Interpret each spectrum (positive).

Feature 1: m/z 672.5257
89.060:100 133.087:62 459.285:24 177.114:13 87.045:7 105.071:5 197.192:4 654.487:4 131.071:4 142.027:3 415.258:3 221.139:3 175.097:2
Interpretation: By mass alone: 89.060 C4H9O2+, 87.045 C4H7O2+. Often a marker: 89.060 (polyethylene glycol unit); isomers are possible. tR 10.2 min.

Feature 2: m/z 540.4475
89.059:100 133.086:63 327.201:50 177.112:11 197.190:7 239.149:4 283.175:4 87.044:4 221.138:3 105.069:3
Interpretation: [M+NH4]+ of C28H58O8; a weak lead is CCCCCCCCCCCCCCOCCOCCOCCOCCOCCOCCOCCO or something close to it. Likely class: Organooxygen compounds. Estimated probability 0.60. tR 10.2 min.
Candidates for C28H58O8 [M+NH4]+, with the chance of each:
- CCCCCCCCCCCCCCOCCOCCOCCOCCOCCOCCOCCO: 0.60
- none of these: 0.40
Annotated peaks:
- m/z 327.201 C14H31O8+
- m/z 283.175 C12H27O7+
- m/z 239.149 C10H23O6+
- m/z 197.190 C13H25O+

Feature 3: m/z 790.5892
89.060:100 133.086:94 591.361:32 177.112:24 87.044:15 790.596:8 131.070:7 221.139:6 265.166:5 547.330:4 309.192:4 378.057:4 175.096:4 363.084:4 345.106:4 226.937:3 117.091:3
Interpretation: Ion C39H84NO14+, likely [M+NH4]+ of C39H80O14; structure open. Likely class: Organooxygen compounds. Estimated probability 0.77. tR 10.2 min.
Candidates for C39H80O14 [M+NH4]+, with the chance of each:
- CCCCCCCCCCCCCOCCOCCOCCOCCOCCOCCOCCOCCOCCOCCOCCOCCOCCO: 0.30
- CCCCCCCCCCCC(C)OCCOCCOCCOCCOCCOCCOCCOCCOCCOCCOCCOCCOCCO (in silico): 0.04
- CC(C)CCCCCCCCCCOCCOCCOCCOCCOCCOCCOCCOCCOCCOCCOCCOCCOCCO: 0.04
- none of these: 0.62
Annotated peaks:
- m/z 790.596 precursor
- m/z 591.361 C26H55O14+
- m/z 547.330 C24H51O13+
- m/z 309.192 C14H29O7+
- m/z 265.166 C12H25O6+
- m/z 221.139 C10H21O5+
- m/z 177.112 C8H17O4+
- m/z 133.086 C6H13O3+
- m/z 131.070 C6H11O3+
- m/z 89.060 C4H9O2+
- m/z 87.044 C4H7O2+

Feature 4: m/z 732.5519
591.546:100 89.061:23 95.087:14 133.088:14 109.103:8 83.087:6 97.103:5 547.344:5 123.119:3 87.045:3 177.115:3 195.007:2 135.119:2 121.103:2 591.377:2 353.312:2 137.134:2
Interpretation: Best ion formula, uncertain: C36H78NO13+. This scan alone may not settle the call. tR 10.3 min.

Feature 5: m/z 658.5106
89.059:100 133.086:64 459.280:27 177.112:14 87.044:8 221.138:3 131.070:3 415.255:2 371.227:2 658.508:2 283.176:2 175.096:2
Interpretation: Ion C33H72NO11+, likely [M+NH4]+ of C33H68O11; structure open. Likely class: Organooxygen compounds. Estimated probability 0.78. tR 10.3 min.
Candidates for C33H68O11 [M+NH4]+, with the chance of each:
- C13-Alcohol-10-ethoxylate, CCCCCCCCCCCCCOCCOCCOCCOCCOCCOCCOCCOCCOCCOCCO: 0.23
- CCCCCCCCCCCC(C)OCCOCCOCCOCCOCCOCCOCCOCCOCCOCCO: 0.20
- CC(C)CCCCCCCCCCOCCOCCOCCOCCOCCOCCOCCOCCOCCOCCO: 0.05
- none of these: 0.52
Annotated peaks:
- m/z 658.508 precursor
- m/z 459.280 C20H43O11+
- m/z 177.112 C8H17O4+
- m/z 133.086 C6H13O3+
- m/z 89.059 C4H9O2+
- m/z 87.044 C4H7O2+

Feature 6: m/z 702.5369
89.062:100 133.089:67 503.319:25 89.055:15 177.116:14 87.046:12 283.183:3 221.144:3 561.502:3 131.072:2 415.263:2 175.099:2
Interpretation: Best ion formula, uncertain: C35H76NO12+. Some main peaks are unassigned, so the spectrum may be mixed. tR 10.3 min.

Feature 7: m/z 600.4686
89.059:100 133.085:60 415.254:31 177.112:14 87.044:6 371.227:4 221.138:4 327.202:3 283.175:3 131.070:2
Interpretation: [M+NH4]+ of C30H62O10; probably Polidocanol, CCCCCCCCCCCCOCCOCCOCCOCCOCCOCCOCCOCCOCCO or a near isomer. Likely class: Organooxygen compounds. Estimated probability 0.86. tR 10.3 min.
Candidates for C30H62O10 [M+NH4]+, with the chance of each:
- Polidocanol, CCCCCCCCCCCCOCCOCCOCCOCCOCCOCCOCCOCCOCCO: 0.86
- none of these: 0.14
Annotated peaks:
- m/z 415.254 C18H39O10+
- m/z 371.227 C16H35O9+
- m/z 177.112 C8H17O4+
- m/z 133.085 C6H13O3+
- m/z 89.059 C4H9O2+
- m/z 87.044 C4H7O2+

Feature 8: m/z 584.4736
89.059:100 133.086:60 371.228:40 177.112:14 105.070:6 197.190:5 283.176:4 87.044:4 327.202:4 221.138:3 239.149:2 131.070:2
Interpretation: [M+NH4]+ of C30H62O9; a weak lead is CCCCCCCCCCCCCCOCCOCCOCCOCCOCCOCCOCCOCCO or something close to it. Estimated probability 0.59. tR 10.3 min.
Candidates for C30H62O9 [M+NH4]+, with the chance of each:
- CCCCCCCCCCCCCCOCCOCCOCCOCCOCCOCCOCCOCCO: 0.59
- none of these: 0.41
Annotated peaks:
- m/z 371.228 C16H35O9+
- m/z 283.176 C12H27O7+
- m/z 197.190 C13H25O+
- m/z 177.112 C8H17O4+
- m/z 133.086 C6H13O3+
- m/z 105.070 C8H9+
- m/z 89.059 C4H9O2+
- m/z 87.044 C4H7O2+

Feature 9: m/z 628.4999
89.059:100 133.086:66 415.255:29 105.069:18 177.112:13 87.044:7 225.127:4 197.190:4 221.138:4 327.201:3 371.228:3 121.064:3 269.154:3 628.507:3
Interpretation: [M+NH4]+ of C32H66O10; a weak lead is CCCCCCCCCCCCCCOCCOCCOCCOCCOCCOCCOCCOCCOCCO or something close to it. Estimated probability 0.64. tR 10.3 min.
Candidates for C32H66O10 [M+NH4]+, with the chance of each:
- CCCCCCCCCCCCCCOCCOCCOCCOCCOCCOCCOCCOCCOCCO: 0.64
- none of these: 0.36
Annotated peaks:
- m/z 628.507 precursor
- m/z 415.255 C18H39O10+
- m/z 177.112 C8H17O4+
- m/z 133.086 C6H13O3+
- m/z 105.069 C8H9+
- m/z 89.059 C4H9O2+
- m/z 87.044 C4H7O2+

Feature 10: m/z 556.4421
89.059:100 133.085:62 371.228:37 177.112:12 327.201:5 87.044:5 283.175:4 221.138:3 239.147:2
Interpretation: [M+NH4]+ of C28H58O9; probably Octaethylene glycol monododecyl ether, CCCCCCCCCCCCOCCOCCOCCOCCOCCOCCOCCOCCO or a near isomer. Likely class: Organooxygen compounds. Estimated probability 0.74. tR 10.3 min.
Candidates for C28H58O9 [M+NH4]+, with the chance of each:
- Octaethylene glycol monododecyl ether, CCCCCCCCCCCCOCCOCCOCCOCCOCCOCCOCCOCCO: 0.74
- none of these: 0.26
Annotated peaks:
- m/z 371.228 C16H35O9+
- m/z 327.201 C14H31O8+
- m/z 177.112 C8H17O4+
- m/z 133.085 C6H13O3+
- m/z 89.059 C4H9O2+
- m/z 87.044 C4H7O2+

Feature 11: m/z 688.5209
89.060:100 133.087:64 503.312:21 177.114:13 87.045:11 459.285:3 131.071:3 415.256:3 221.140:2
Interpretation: Ion C34H74NO12+, likely [M+NH4]+ of C34H70O12; structure open. Likely class: Organooxygen compounds. Estimated probability 0.89. tR 10.3 min.
Candidates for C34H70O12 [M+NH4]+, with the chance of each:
- CCCCCCCCCCCCOCCOCCOCCOCCOCCOCCOCCOCCOCCOCCOCCO: 0.36
- CCCCCCCCCCC(C)OCCOCCOCCOCCOCCOCCOCCOCCOCCOCCOCCO (in silico): 0.04
- none of these: 0.60
Annotated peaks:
- m/z 133.087 C6H13O3+
- m/z 89.060 C4H9O2+
- m/z 87.045 C4H7O2+

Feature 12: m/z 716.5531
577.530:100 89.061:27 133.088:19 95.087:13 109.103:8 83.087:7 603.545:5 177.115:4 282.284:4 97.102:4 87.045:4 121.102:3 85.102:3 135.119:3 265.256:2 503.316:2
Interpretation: Best ion formula, uncertain: C36H78NO12+. tR 10.3 min.

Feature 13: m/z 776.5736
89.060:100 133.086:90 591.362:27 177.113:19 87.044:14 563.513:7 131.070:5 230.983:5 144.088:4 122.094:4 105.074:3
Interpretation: Best ion formula, uncertain: C38H82NO14+. Estimated probability 0.50. tR 10.3 min.
Candidates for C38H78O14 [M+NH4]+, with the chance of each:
- CCCCCCCCCCCCOCCOCCOCCOCCOCCOCCOCCOCCOCCOCCOCCOCCOCCO: 0.42
- none of these: 0.58
Annotated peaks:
- m/z 177.113 C8H17O4+
- m/z 133.086 C6H13O3+
- m/z 131.070 C6H11O3+
- m/z 89.060 C4H9O2+
- m/z 87.044 C4H7O2+

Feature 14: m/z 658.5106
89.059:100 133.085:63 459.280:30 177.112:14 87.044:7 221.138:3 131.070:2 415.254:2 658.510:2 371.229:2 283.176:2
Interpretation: Ion C33H72NO11+, likely [M+NH4]+ of C33H68O11; structure open. Likely class: Organooxygen compounds. Estimated probability 0.78. tR 10.3 min.
Candidates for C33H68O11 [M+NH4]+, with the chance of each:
- C13-Alcohol-10-ethoxylate, CCCCCCCCCCCCCOCCOCCOCCOCCOCCOCCOCCOCCOCCOCCO: 0.23
- CCCCCCCCCCCC(C)OCCOCCOCCOCCOCCOCCOCCOCCOCCOCCO: 0.20
- CC(C)CCCCCCCCCCOCCOCCOCCOCCOCCOCCOCCOCCOCCOCCO: 0.05
- none of these: 0.52
Annotated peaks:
- m/z 658.510 precursor
- m/z 459.280 C20H43O11+
- m/z 177.112 C8H17O4+
- m/z 133.085 C6H13O3+
- m/z 89.059 C4H9O2+
- m/z 87.044 C4H7O2+

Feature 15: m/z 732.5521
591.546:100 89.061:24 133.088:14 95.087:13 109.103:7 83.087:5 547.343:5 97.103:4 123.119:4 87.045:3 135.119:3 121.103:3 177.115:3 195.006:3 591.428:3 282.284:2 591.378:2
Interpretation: Best ion formula, uncertain: C36H78NO13+. This scan alone may not settle the call. tR 10.3 min.

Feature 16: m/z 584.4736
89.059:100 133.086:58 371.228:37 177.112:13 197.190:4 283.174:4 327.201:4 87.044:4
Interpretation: [M+NH4]+ of C30H62O9; a weak lead is CCCCCCCCCCCCCCOCCOCCOCCOCCOCCOCCOCCOCCO or something close to it. Likely class: Organooxygen compounds. Estimated probability 0.60. tR 10.3 min.
Candidates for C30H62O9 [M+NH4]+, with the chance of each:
- CCCCCCCCCCCCCCOCCOCCOCCOCCOCCOCCOCCOCCO: 0.60
- none of these: 0.40
Annotated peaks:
- m/z 371.228 C16H35O9+
- m/z 283.174 C12H27O7+
- m/z 197.190 C13H25O+
- m/z 177.112 C8H17O4+
- m/z 133.086 C6H13O3+
- m/z 89.059 C4H9O2+

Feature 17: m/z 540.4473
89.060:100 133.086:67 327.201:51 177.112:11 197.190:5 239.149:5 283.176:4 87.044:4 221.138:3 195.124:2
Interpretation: [M+NH4]+ of C28H58O8; a weak lead is CCCCCCCCCCCCCCOCCOCCOCCOCCOCCOCCOCCO or something close to it. Likely class: Organooxygen compounds. Estimated probability 0.60. tR 10.3 min.
Candidates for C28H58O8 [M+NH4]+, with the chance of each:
- CCCCCCCCCCCCCCOCCOCCOCCOCCOCCOCCOCCO: 0.60
- none of these: 0.40
Annotated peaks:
- m/z 327.201 C14H31O8+
- m/z 283.176 C12H27O7+
- m/z 239.149 C10H23O6+
- m/z 197.190 C13H25O+

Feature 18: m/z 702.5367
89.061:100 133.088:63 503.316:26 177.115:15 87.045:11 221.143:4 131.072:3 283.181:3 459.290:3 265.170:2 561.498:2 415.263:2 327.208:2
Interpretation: Best ion formula, uncertain: C35H76NO12+. tR 10.3 min.

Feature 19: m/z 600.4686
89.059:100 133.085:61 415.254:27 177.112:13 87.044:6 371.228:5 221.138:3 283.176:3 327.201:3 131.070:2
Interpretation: [M+NH4]+ of C30H62O10; probably Polidocanol, CCCCCCCCCCCCOCCOCCOCCOCCOCCOCCOCCOCCOCCO or a near isomer. Likely class: Organooxygen compounds. Estimated probability 0.86. tR 10.3 min.
Candidates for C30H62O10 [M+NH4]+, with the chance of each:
- Polidocanol, CCCCCCCCCCCCOCCOCCOCCOCCOCCOCCOCCOCCOCCO: 0.86
- none of these: 0.14
Annotated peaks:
- m/z 415.254 C18H39O10+
- m/z 371.228 C16H35O9+
- m/z 177.112 C8H17O4+
- m/z 133.085 C6H13O3+
- m/z 89.059 C4H9O2+
- m/z 87.044 C4H7O2+

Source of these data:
Sample origin: Burkholderia
Acquired on: Orbitrap ID-X
This injection: extract: butanol; medium: M20; method: Orbitrap ID-X LC-MS/MS
Title: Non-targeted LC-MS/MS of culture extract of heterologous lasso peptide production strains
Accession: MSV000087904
